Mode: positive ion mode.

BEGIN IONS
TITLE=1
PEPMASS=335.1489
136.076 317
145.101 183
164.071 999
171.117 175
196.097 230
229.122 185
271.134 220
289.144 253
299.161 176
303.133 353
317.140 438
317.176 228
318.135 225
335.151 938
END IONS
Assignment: Likely calcium adduct ion: CaC12H27N2O6+. (p = 0.52). It comes off at 342 s.

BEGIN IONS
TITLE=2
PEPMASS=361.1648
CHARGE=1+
105.070 466 C8H9+
109.065 403 C7H9O+
135.081 447 C9H11O+
171.117 447 C13H15+ (C7H10O6 lost)
185.096 439 C13H13O+ (C7H12O5 lost)
225.127 434 C16H17O+ (C4H8O5 lost)
281.154 444 C19H21O2+ (CH4O4 lost)
285.150 466
299.131 428
299.165 641 C19H23O3+ (CH2O3 lost)
327.159 640
331.163 479
345.134 443 C19H21O6+ (CH4 lost)
345.171 999
END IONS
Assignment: Best ion formula, uncertain: C20H25O6+. (p = 0.86). It comes off at 342 s.

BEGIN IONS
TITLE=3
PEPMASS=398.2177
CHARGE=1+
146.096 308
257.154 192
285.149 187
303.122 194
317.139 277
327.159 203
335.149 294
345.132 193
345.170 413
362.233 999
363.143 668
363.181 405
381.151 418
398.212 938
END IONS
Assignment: Precursor loses H2O + NH3 to 363.181. By mass alone: 146.096 C10H12N+. No formula scored well. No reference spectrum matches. It comes off at 344 s.

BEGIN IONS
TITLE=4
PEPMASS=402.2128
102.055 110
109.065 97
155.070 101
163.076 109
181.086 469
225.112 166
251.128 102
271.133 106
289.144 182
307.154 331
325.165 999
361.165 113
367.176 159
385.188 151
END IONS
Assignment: Precursor loses H2O + NH3 to 367.176. Tentative formulas, best first: C19H32NO8+ (91% of fragment height). If C19H32NO8+: assigned ions: 367.176 C19H27O7+, 325.165 C17H25O6+, 307.154 C17H23O5+, 289.144 C17H21O4+, 271.133 C17H19O3+, 251.128 C14H19O4+, 225.112 C12H17O4+, 181.086 C10H13O3+, 163.076 C10H11O2+, 155.070 C8H11O3+, 109.065 C7H9O+. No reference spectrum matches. It comes off at 347 s.

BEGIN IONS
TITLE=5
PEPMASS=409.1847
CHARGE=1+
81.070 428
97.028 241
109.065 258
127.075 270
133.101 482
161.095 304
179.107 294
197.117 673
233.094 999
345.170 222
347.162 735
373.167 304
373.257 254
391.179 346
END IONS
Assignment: Precursor loses CH2O2 + H2O to 345.170. By mass alone: 133.101 C10H13+, 127.075 C7H11O2+, 109.065 C7H9O+, 97.028 C5H5O2+, 81.070 C6H9+. No formula scored well. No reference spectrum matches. It comes off at 351 s.

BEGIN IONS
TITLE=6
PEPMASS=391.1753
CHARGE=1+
119.086 23
135.081 27
149.023 999 C8H5O3+
157.101 22
167.034 105 C8H7O4+
199.112 24
281.154 23
313.147 22
327.160 29
345.173 28
355.156 28
359.159 33
373.166 54
391.177 169 precursor
END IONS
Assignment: C21H27O7+; most likely C21H26O7 as [M+H]+. No structure assigned. This scan alone may not settle the call. (p = 0.77). It comes off at 352 s.

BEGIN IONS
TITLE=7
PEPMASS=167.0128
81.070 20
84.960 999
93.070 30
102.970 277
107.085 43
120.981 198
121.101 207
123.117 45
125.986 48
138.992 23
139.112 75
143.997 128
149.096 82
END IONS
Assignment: Likely inorganic or metal-containing ion. This scan alone may not settle the call. (p = 0.78). It comes off at 353 s.

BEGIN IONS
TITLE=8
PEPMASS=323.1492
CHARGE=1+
83.049 384 C5H7O+
119.086 349 C9H11+
157.101 342 C12H13+ (C5H10O6 lost)
171.117 331 C13H15+ (C4H8O6 lost)
175.112 342 C12H15O+ (C5H8O5 lost)
203.107 321 C13H15O2+ (C4H8O4 lost)
217.122 444 C14H17O2+ (C3H6O4 lost)
245.117 416 C15H17O3+ (C2H6O3 lost)
259.133 406 C16H19O3+ (CH2O2 + H2O lost)
287.129 322 C17H19O4+ (2 H2O lost)
287.164 378
305.139 731 C17H21O5+ (H2O lost)
305.175 614
323.150 999 precursor
END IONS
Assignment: C17H23O6+; most likely C17H22O6 as [M+H]+. No structure assigned. (p = 0.88). It comes off at 353 s.

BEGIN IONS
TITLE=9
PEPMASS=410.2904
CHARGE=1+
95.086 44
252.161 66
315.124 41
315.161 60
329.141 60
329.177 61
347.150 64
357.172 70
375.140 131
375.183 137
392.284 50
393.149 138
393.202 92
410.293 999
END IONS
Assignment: By mass alone: 95.086 C7H11+. No formula scored well. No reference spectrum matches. It comes off at 354 s.

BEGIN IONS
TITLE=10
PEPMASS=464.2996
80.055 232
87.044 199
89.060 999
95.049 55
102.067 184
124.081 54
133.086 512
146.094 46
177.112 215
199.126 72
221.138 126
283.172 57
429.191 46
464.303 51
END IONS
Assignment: By mass alone: 133.086 C6H13O3+, 95.049 C6H7O+, 89.060 C4H9O2+, 87.044 C4H7O2+. Tentative formulas, best first: C26H42NO6+ (75% of fragment height). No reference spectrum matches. It comes off at 366 s.

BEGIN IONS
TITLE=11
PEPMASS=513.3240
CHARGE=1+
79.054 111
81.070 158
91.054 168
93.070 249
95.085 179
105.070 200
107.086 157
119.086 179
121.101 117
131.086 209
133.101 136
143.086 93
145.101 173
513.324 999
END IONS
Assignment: Tentative formulas, best first: C28H49O6S+ (96% of fragment height). If right, neutral C28H48O6S, [M+H]+. If C28H49O6S+: assigned ions: 145.101 C11H13+, 143.086 C11H11+, 133.101 C10H13+, 131.086 C10H11+, 119.086 C9H11+, 107.086 C8H11+, 105.070 C8H9+, 95.085 C7H11+, 93.070 C7H9+, 91.054 C7H7+, 81.070 C6H9+, 79.054 C6H7+. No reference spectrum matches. It comes off at 369 s.

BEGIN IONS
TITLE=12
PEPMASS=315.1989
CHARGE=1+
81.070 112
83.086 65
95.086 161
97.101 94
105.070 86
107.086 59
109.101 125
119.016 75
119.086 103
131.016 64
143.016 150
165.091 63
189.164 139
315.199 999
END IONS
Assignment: Tentative formulas, best first: C17H31O3S+ (100% of fragment height). If C17H31O3S+: peaks explained: 189.164 C14H21+, 165.091 C10H13O2+, 143.016 C6H7O2S+, 131.016 C5H7O2S+, 119.086 C9H11+, 119.016 C4H7O2S+, 109.101 C8H13+, 107.086 C8H11+, 105.070 C8H9+, 97.101 C7H13+, 95.086 C7H11+, 83.086 C6H11+, 81.070 C6H9+. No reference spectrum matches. It comes off at 370 s.

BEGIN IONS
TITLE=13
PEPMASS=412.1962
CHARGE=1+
285.149 272 C18H21O3+ (C2H9NO5 lost)
317.138 405 C18H21O5+ (C2H9NO3 lost)
331.154 549 C19H23O5+ (CH7NO3 lost)
331.191 253
335.150 310
345.133 287 C19H21O6+ (CH9NO2 lost)
349.165 434 C19H25O6+ (CH5NO2 lost)
359.148 426 C20H23O6+ (2 H2O + NH3 lost)
359.187 341
363.143 326 C19H23O7+ (CH7NO lost)
377.156 999
377.205 460
395.168 738
412.199 269 precursor
END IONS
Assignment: C20H30NO8+; most likely C20H26O8 as [M+NH4]+. No structure assigned. (p = 0.95). It comes off at 371 s.

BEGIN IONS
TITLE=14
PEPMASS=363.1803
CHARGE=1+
87.044 188 C4H7O2+
145.101 206 C11H13+
171.117 201 C13H15+ (C7H12O6 lost)
197.133 190 C15H17+ (C5H10O6 lost)
257.155 254 C17H21O2+ (C3H6O4 lost)
281.154 210 C19H21O2+ (CH6O4 lost)
285.149 383 C18H21O3+ (C2H6O3 lost)
299.165 382 C19H23O3+ (CH2O2 + H2O lost)
299.205 999
317.175 223 C19H25O4+ (CH2O2 lost)
327.159 258 C20H23O4+ (2 H2O lost)
345.133 233
345.171 582
363.183 773 precursor
END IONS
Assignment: C20H27O6+; most likely C20H26O6 as [M+H]+. No structure assigned. (p = 0.85). It comes off at 372 s.

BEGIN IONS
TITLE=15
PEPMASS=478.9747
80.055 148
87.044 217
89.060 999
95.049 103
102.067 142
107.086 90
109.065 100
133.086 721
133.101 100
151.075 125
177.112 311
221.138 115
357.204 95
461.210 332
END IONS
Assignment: By mass alone: 151.075 C9H11O2+, 133.101 C10H13+, 133.086 C6H13O3+, 109.065 C7H9O+, 107.086 C8H11+, 95.049 C6H7O+, 89.060 C4H9O2+, 87.044 C4H7O2+. No formula scored well. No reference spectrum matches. It comes off at 373 s.

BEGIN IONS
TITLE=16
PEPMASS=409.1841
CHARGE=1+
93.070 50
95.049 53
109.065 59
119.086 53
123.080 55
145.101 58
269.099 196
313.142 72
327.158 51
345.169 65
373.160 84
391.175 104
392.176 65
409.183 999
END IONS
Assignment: Precursor loses CH2O2 + H2O to 345.169. By mass alone: 145.101 C11H13+, 123.080 C8H11O+, 119.086 C9H11+, 109.065 C7H9O+, 95.049 C6H7O+, 93.070 C7H9+. No formula scored well. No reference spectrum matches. It comes off at 373 s.

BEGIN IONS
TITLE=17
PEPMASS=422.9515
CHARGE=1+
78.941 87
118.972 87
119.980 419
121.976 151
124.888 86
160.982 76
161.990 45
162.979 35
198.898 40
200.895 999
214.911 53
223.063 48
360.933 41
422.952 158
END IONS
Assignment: Likely inorganic or metal-containing ion. (p = 0.80). It comes off at 374 s.

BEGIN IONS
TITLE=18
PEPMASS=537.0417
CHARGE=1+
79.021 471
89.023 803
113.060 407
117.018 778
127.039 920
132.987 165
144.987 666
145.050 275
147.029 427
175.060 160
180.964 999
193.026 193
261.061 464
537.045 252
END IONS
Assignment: By mass alone: 147.029 C5H7O5+, 145.050 C6H9O4+, 127.039 C6H7O3+, 117.018 C4H5O4+, 113.060 C6H9O2+, 89.023 C3H5O3+. No formula scored well. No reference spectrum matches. It comes off at 376 s.

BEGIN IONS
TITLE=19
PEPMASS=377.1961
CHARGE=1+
157.101 349 C12H13+
187.111 347 C13H15O+ (C8H14O5 lost)
227.143 408 C16H19O+ (C5H10O5 lost)
237.128 358
241.122 469 C16H17O2+ (C5H12O4 lost)
255.138 502 C17H19O2+ (C4H10O4 lost)
269.154 544 C18H21O2+ (C3H8O4 lost)
283.133 374 C18H19O3+ (C3H10O3 lost)
301.145 571
315.159 801 C19H23O4+ (C2H6O2 lost)
329.139 345 C19H21O5+ (C2H8O lost)
333.170 486 C19H25O5+ (C2H4O lost)
343.154 579 C20H23O5+ (CH6O lost)
361.166 999
END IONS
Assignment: C21H29O6+; most likely C21H28O6 as [M+H]+. No structure assigned. (p = 0.83). It comes off at 376 s.

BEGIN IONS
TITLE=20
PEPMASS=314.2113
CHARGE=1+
186.127 14
187.136 28
200.143 206 C14H18N+ (C6H10O2 lost)
214.159 53 C15H20N+ (C5H8O2 lost)
215.167 556 C15H21N+•
251.128 16
261.148 13
265.106 14
265.143 12
279.123 21
279.159 31
297.133 31
297.169 22
314.212 999 precursor
END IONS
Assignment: C20H28NO2+; most likely C20H27NO2 as [M+H]+. No structure assigned. (p = 0.72). It comes off at 377 s.

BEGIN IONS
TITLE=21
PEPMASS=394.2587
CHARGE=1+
93.070 92 C7H9+
100.076 132 C5H10NO+
101.060 100 C5H9O2+
117.070 141 C9H9+
119.086 149 C9H11+
180.101 105 C10H14NO2+
234.149 538 C14H20NO2+ (C8H16O3 lost)
252.160 717 C14H22NO3+ (C8H14O2 lost)
317.141 104
331.154 118
359.150 213
359.188 104
377.157 245
394.261 999 precursor
END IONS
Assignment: Best ion formula, uncertain: C22H36NO5+. (p = 0.84). It comes off at 377 s.

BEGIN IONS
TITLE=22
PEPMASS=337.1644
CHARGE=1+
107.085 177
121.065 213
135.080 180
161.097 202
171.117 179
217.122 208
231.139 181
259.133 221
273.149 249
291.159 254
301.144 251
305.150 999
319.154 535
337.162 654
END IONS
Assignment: Precursor loses H2O to 319.154, 2 H2O to 301.144, CH2O2 to 291.159, CH2O2 + H2O to 273.149. By mass alone: 171.117 C13H15+, 135.080 C9H11O+, 121.065 C8H9O+, 107.085 C8H11+. No formula scored well. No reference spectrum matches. It comes off at 382 s.

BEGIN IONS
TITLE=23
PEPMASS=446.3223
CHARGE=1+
95.049 42 C6H7O+
100.112 292 C6H14N+
109.065 72 C7H9O+
111.044 92 C6H7O2+
128.071 87 C6H10NO2+
182.154 188 C11H20NO+
210.149 999 C12H20NO2+
227.175 81 C12H23N2O2+
228.160 171 C12H22NO3+
242.175 313 C13H24NO3+
259.201 114 C13H27N2O3+ (C9H17NO3 lost)
337.212 302
369.239 501 C19H33N2O5+ (C3H11NO lost)
401.264 496 C20H37N2O6+ (C2H7N lost)
END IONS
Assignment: Best ion formula, uncertain: C22H44N3O6+. Another ion of the same compound would help confirm this. (p = 0.69). It comes off at 383 s.

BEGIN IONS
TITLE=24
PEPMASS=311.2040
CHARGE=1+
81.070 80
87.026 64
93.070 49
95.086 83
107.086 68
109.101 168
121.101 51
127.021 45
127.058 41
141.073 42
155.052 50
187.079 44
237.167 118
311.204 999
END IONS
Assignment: Tentative formulas, best first: C18H31O2S+ (96% of fragment height). If C18H31O2S+: main product ions: 237.167 C15H25S+, 187.079 C9H15O2S+, 155.052 C8H11OS+, 141.073 C8H13S+, 127.058 C7H11S+, 127.021 C6H7OS+, 109.101 C8H13+, 107.086 C8H11+, 95.086 C7H11+, 93.070 C7H9+, 87.026 C4H7S+, 81.070 C6H9+. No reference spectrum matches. It comes off at 385 s.

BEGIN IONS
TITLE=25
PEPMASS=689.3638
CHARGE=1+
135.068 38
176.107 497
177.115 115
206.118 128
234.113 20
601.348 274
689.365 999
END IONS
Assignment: Tentative formulas, best first: C36H53N2O11+ (90% of fragment height). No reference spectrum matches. It comes off at 388 s.

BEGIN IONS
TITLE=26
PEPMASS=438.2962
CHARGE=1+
86.060 541 C4H8NO+
95.086 345 C7H11+
118.086 130 C5H12NO2+
123.081 192 C8H11O+
126.091 641 C7H12NO+
126.128 138 C8H16N+
154.123 150 C9H16NO+
168.138 750 C10H18NO+
196.133 999 C11H18NO2+
243.170 293 C12H23N2O3+ (C11H17NO2 lost)
334.249 166 C19H32N3O2+ (C4H8O3 lost)
396.286 148 C21H38N3O4+ (C2H2O lost)
406.269 139
438.298 894 precursor
END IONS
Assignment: C23H40N3O5+; most likely C23H39N3O5 as [M+H]+. No structure assigned. (p = 0.77). It comes off at 388 s.

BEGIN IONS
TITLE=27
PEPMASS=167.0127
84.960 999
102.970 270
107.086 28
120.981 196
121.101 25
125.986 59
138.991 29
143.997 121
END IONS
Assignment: Likely inorganic or metal-containing ion. (p = 0.80). It comes off at 389 s.

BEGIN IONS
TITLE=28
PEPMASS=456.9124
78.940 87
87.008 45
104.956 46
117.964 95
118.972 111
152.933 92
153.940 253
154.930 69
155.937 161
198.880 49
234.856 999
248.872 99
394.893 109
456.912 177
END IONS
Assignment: Likely inorganic or metal-containing ion. (p = 0.80). It comes off at 391 s.

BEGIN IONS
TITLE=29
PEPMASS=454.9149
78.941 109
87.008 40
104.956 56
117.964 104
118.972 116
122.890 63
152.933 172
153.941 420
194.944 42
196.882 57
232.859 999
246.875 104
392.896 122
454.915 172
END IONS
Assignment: Likely inorganic or metal-containing ion. (p = 0.80). It comes off at 391 s.

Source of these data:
Source given for the study: environmental samples
MS platform: Q Exactive
Extract: solid phase extraction (PPL), methanol
Material: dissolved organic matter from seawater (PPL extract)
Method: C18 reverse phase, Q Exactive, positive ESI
Dataset: Lab ETNP 2017 and 2018
Keywords: DOM, marine metabolomes
